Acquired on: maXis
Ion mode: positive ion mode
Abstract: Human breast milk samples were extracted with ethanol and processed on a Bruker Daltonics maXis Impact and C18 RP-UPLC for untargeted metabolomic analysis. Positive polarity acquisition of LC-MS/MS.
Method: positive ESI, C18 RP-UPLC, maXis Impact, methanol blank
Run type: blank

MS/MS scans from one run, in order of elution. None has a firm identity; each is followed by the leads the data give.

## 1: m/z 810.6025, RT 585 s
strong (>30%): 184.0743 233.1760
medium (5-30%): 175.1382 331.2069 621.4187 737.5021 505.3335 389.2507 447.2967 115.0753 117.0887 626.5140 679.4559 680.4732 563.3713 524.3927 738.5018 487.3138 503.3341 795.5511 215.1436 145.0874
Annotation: Best ion formula, uncertain: C46H85NO8P+.

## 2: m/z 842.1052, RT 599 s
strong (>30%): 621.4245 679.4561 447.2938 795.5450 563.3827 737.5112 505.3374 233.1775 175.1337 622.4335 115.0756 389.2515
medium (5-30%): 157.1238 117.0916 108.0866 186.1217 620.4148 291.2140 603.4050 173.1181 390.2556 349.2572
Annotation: Fragments with one fitting formula: 173.1181 C9H17O3+, 117.0916 C6H13O2+, 115.0756 C6H11O2+.

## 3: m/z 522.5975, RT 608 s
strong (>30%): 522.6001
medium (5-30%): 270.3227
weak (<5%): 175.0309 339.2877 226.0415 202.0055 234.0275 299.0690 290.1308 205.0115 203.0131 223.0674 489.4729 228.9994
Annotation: Best ion formula, uncertain: C36H76N+.

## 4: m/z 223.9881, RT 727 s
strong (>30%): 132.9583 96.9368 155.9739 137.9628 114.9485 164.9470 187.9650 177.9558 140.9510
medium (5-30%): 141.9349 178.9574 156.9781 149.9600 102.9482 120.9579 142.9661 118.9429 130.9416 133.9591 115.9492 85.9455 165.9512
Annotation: Reads as inorganic or metal-containing ion. (p = 0.80)
